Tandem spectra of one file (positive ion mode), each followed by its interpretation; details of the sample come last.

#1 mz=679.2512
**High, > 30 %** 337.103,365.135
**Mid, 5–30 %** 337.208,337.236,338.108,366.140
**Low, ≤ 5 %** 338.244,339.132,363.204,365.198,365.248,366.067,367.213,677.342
C38H40NaO10+; most likely C19H20O5 as [2M+Na]+. No structure assigned. This ion alone may not settle the call. Retention 5.7 min.

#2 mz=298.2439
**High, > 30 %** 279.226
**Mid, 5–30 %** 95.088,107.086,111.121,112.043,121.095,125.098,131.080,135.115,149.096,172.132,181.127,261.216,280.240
Tentative composition C18H33O3+. What was isolated is the M+1 isotope of that ion. Retention 5.7 min.

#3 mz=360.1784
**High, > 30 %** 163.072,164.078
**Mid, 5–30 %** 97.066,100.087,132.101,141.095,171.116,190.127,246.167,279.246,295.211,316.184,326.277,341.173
Tentative composition C20H26NO5+. A better scan would help confirm this. Some main peaks are unassigned, so the spectrum may be mixed. Retention 5.7 min.

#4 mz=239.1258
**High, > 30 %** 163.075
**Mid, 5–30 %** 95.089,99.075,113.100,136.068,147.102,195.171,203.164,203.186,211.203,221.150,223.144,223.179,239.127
Ion formula C13H19O4+; adduct and structure open. A better scan would help confirm this. Retention 5.7 min.

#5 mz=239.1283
**High, > 30 %** 105.033 [C7H5O+],163.075 [C10H11O2+]
**Mid, 5–30 %** 91.060,105.017 [C3H5O4+],137.074,164.074,164.086,170.125,220.139,221.095,221.152,221.191,229.039
**Low, ≤ 5 %** 106.049
C13H19O4+; most likely C13H18O4 as [M+H]+. No structure assigned. Class: Benzene and substituted derivatives. A better scan would help confirm this. Retention 5.7 min.
Possible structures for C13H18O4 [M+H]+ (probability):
1-(2-hydroxypropoxy)propan-2-yl benzoate, CC(O)COCC(C)OC(=O)c1ccccc1 (0.17)
1-(1-hydroxypropan-2-yloxy)propan-2-yl benzoate, CC(CO)OCC(C)OC(=O)c1ccccc1 (0.08)
2-(2-hydroxypropoxy)propyl benzoate, CC(O)COC(C)COC(=O)c1ccccc1 (0.08)
3-(3-hydroxypropoxy)propyl benzoate, O=C(OCCCOCCCO)c1ccccc1 (0.05)
2-(1-hydroxypropan-2-yloxy)propyl benzoate, CC(CO)OC(C)COC(=O)c1ccccc1 (0.04)
something else (0.58)

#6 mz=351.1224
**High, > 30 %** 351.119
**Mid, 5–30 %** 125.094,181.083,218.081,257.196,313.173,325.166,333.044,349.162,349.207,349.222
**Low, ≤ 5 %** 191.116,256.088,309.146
Tentative composition C19H20NaO5+. This ion alone may not settle the call. Retention 5.7 min.

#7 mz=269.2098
**High, > 30 %** 251.201 [C16H27O2+],252.209
**Mid, 5–30 %** 95.084 [C7H11+],123.112,125.097 [C8H13O+],126.124,135.076,153.094,155.108 [C9H15O2+],205.191,233.164,252.181,253.148,269.210 [C16H29O3+ (precursor)]
Tentative composition C16H29O3+. Retention 5.8 min.

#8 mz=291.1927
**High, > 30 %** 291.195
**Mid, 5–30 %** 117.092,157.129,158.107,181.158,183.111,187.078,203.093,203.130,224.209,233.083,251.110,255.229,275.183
Tentative composition C18H27O3+. A better scan would help confirm this. Retention 5.8 min.

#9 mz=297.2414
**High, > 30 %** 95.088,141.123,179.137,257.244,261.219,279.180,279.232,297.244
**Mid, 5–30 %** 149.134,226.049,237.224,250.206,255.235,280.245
Ion formula C18H33O3+; adduct and structure open. Some main peaks are unassigned, so the spectrum may be mixed. Retention 5.8 min.

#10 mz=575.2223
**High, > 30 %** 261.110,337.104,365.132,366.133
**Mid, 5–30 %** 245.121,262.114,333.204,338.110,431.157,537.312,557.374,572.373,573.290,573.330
C31H36NaO9+; most likely C31H36O9 as [M+Na]+. No structure assigned. A better scan would help confirm this. Retention 5.8 min.

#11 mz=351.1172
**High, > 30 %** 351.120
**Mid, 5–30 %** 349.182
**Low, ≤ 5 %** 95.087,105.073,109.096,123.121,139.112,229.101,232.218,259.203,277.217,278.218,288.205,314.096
Tentative composition C19H20NaO5+. This ion alone may not settle the call. Retention 5.8 min.

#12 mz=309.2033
**High, > 30 %** 193.121 [C12H17O2+]
**Mid, 5–30 %** 109.102 [C8H13+],194.124,247.204 [C17H27O+],275.201,291.196 [C18H27O3+],292.146,292.192,293.212
**Low, ≤ 5 %** 235.212,249.175,267.147,273.189,293.171
A weak lead: FA 18:4;O2, C18H28O4, [M+H]+. Retention 5.8 min.

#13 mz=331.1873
**High, > 30 %** 149.059,331.188 [C18H28NaO4+ (precursor)]
**Mid, 5–30 %** 95.086 [C7H11+],150.066,163.074,164.076,255.233,257.055,261.818,277.217,279.210,314.163,315.126
**Low, ≤ 5 %** 204.124
[M+Na]+ of C18H28O4; best candidate, uncertain: 2-(2-heptoxyethoxy)ethyl benzoate, CCCCCCCOCCOCCOC(=O)c1ccccc1. A better scan would help confirm this. Retention 5.8 min.
Possible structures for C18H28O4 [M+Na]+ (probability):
2-(2-heptoxyethoxy)ethyl benzoate, CCCCCCCOCCOCCOC(=O)c1ccccc1 (0.53)
something else (0.47)

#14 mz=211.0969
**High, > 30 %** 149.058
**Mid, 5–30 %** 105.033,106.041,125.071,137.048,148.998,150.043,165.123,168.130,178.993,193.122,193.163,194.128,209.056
Ion formula C11H15O4+; adduct and structure open. A better scan would help confirm this. Some main peaks are unassigned, so the spectrum may be mixed. Retention 5.8 min.

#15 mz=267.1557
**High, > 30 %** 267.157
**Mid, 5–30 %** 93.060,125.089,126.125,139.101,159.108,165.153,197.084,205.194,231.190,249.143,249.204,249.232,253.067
Tentative composition C15H23O4+. This spectrum alone may not be enough to confirm it. Retention 5.8 min.

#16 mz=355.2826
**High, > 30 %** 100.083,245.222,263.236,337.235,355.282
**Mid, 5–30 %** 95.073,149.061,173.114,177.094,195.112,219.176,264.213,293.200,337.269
Tentative composition C21H39O4+. Some main peaks are unassigned, so the spectrum may be mixed. Retention 5.8 min.

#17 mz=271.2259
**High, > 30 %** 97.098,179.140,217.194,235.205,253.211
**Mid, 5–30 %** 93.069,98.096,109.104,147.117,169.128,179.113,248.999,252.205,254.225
Precursor loses 2 H2O to 235.205, 3 H2O to 217.194. No confident formula. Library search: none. Retention 5.8 min.

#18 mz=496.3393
**High, > 30 %** 184.074,496.340 [C24H51NO7P+ (precursor)]
**Mid, 5–30 %** 104.105 [C5H14NO+],123.082,185.076,261.109 [C8H22O7P+],309.220 [C15H34O4P+],478.317,479.344
**Low, ≤ 5 %** 231.115,331.238 [C18H36O3P+],419.252 [C21H40O6P+],423.233,494.299
Tentative composition C24H51NO7P+. Class: Glycerophospholipids. Retention 5.8 min.

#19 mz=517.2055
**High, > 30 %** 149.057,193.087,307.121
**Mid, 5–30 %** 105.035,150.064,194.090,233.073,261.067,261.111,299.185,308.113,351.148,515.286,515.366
Tentative composition C27H33O10+. A better scan would help confirm this. Retention 5.8 min.

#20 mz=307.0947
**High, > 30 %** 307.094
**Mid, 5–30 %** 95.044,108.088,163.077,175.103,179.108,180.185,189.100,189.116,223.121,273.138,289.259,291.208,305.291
Tentative composition C17H16NaO4+. A better scan would help confirm this. Retention 5.9 min.

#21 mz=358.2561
**High, > 30 %** 130.050 [C5H8NO3+],148.060 [C5H10NO4+],163.076 [C10H11O2+],358.256 [C19H36NO5+ (precursor)]
**Mid, 5–30 %** 88.042,102.057 [C4H8NO2+],123.116 [C9H15+],148.020,163.023,221.122,339.229,339.289,340.251 [C19H34NO4+],356.281
[M+H]+ of C19H35NO5; a weak lead is 2-(tetradecanoylamino)pentanedioic acid, CCCCCCCCCCCCCC(=O)NC(CCC(=O)O)C(=O)O or something close to it. Class: Carboxylic acids and derivatives. Retention 5.9 min.
Possible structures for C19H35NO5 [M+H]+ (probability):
2-(tetradecanoylamino)pentanedioic acid, CCCCCCCCCCCCCC(=O)NC(CCC(=O)O)C(=O)O (0.41)
4-amino-5-oxo-5-tetradecanoyloxypentanoic acid, CCCCCCCCCCCCCC(=O)OC(=O)C(N)CCC(=O)O (0.08)
CCCCCCCCCCCCCC(=O)NC(COC(C)=O)C(=O)O (0.04)
something else (0.47)

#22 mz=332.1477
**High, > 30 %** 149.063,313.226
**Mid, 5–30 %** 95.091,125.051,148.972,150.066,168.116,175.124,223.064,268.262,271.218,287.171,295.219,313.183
Ion formula C18H22NO5+; adduct and structure open. A better scan would help confirm this. Some main peaks are unassigned, so the spectrum may be mixed. Retention 5.9 min.

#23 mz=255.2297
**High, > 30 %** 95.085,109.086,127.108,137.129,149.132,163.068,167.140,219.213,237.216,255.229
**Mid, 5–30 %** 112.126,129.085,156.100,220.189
Tentative composition C16H31O2+. Some main peaks are unassigned, so the spectrum may be mixed. Retention 5.9 min.

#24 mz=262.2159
**High, > 30 %** 262.216 [C17H28NO+ (precursor)]
**Mid, 5–30 %** 105.070 [C8H9+],122.098 [C8H12N+]
**Low, ≤ 5 %** 77.894,103.056 [C8H7+],105.034 [C7H5O+],106.077,123.102,146.098 [C10H12N+],161.985,215.020,240.151,243.186,260.132
C17H28NO+; most likely C17H27NO as [M+H]+. No structure assigned. Retention 5.9 min.
Possible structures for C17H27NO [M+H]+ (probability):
7-methyl-N-(2-phenylethyl)octanamide, CC(C)CCCCCC(=O)NCCc1ccccc1 (0.10)
6-methyl-N-(2-phenylethyl)octanamide, CCC(C)CCCCC(=O)NCCc1ccccc1 (0.05)
N-(2-phenylethyl)nonanamide, CCCCCCCCC(=O)NCCc1ccccc1 (in silico) (0.04)
something else (0.81)

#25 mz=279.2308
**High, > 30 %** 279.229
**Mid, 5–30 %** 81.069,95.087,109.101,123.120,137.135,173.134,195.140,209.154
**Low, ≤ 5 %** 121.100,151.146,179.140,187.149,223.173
Ion formula C18H31O2+; adduct and structure open. Retention 5.9 min.

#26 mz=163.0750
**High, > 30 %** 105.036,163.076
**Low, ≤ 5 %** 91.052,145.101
Ion formula C10H11O2+; adduct and structure open. A better scan would help confirm this. Retention 6.0 min.

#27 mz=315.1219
**High, > 30 %** 149.061 [C9H9O2+]
**Mid, 5–30 %** 105.035 [C7H5O+ benzoyl],150.063
**Low, ≤ 5 %** 97.101,125.095,143.108,148.920,149.010,151.155,184.102,198.188,279.206,279.227,313.334
[M+H]+ of C18H18O5, probably Diethylene glycol dibenzoate, O=C(OCCOCCOC(=O)c1ccccc1)c1ccccc1. A better scan would help confirm this. Retention 6.0 min.
Possible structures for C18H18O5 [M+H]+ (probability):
Diethylene glycol dibenzoate, O=C(OCCOCCOC(=O)c1ccccc1)c1ccccc1 (0.87)
something else (0.13)

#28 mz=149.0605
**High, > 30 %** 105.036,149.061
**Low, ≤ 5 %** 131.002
Ion formula C9H9O2+; adduct and structure open. A better scan would help confirm this. Retention 6.0 min.

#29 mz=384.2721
**High, > 30 %** 130.051 [C5H8NO3+],148.061 [C5H10NO4+],384.275 [C21H38NO5+ (precursor)]
**Mid, 5–30 %** 84.045 [C4H6NO+],91.057,102.058,121.098,135.117 [C10H15+],149.013,163.144,231.038,237.225,238.222,366.272
A weak lead: FA 16:1 amide of glutamic acid, C21H37NO5, [M+H]+. Retention 6.0 min.

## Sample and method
Species: Homo sapiens
Instrument: maXis
Preparation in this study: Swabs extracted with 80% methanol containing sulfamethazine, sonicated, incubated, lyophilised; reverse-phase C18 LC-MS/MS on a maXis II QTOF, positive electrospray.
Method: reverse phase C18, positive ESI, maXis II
Extract: 80% methanol
Material: skin swab
Clinical group: deceased
Treatment: decomposition of donor body outdoors
Title: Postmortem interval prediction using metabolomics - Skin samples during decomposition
